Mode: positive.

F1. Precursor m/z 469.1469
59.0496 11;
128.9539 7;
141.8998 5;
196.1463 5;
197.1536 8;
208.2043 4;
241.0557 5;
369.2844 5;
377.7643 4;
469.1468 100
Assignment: Best ion formula, uncertain: C23H26NaO9+. This scan alone may not settle the call. tR 257 s.

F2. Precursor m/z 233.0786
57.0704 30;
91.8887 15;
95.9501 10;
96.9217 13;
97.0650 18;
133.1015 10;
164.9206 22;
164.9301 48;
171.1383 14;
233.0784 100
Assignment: Likely inorganic or metal-containing ion. This scan alone may not settle the call. (p = 0.78). tR 258 s.

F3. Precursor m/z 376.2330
95.0855 6 [C7H11+];
105.0336 11 [C7H5O+];
125.0961 4 [C8H13O+];
141.0912 6 [C8H13O2+];
149.0235 9 [C8H5O3+];
149.0598 100 [C9H9O2+];
150.0631 10;
155.1069 5 [C9H15O2+];
193.0499 71 [C10H9O4+];
194.0535 7
Assignment: Best ion formula, uncertain: C18H34NO7+. The call may need more than this one scan. (p = 0.69). tR 258 s.

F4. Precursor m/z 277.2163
67.0546 51 [C5H7+];
80.9480 100;
81.0700 73 [C6H9+];
95.0855 60 [C7H11+];
109.1013 40 [C8H13+];
121.1013 35 [C9H13+];
135.1170 34 [C10H15+];
149.0236 50;
171.1381 88 [C10H19O2+];
219.0562 48
Assignment: Ion formula C18H29O2+; adduct and structure open. (p = 0.98). tR 258 s.

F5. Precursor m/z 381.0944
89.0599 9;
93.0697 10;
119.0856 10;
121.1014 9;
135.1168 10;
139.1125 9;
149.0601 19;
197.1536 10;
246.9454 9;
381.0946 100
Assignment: Best ion formula, uncertain: C19H18NaO7+. tR 259 s.

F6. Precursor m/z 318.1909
95.0491 20 [C6H7O+];
95.0855 38 [C7H11+];
97.0647 38 [C6H9O+];
113.0597 32 [C6H9O2+];
123.0803 20 [C8H11O+];
125.0964 19 [C8H13O+];
155.1070 20 [C9H15O2+];
165.0910 100 [C10H13O2+];
203.1069 23 [C13H15O2+];
301.1797 24
Assignment: Best ion formula, uncertain: C15H28NO6+. This scan alone may not settle the call. (p = 0.81). tR 260 s.

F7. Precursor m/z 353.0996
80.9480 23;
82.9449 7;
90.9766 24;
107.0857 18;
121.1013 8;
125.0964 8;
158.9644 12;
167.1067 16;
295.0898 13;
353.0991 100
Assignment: Best ion formula, uncertain: C18H18NaO6+. This scan alone may not settle the call. tR 261 s.

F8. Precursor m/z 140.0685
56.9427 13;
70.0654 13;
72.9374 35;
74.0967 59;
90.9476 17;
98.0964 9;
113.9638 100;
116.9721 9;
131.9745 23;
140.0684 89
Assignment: Small ions: 70.0654 C4H8N+. No formula scored well. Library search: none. tR 261 s.
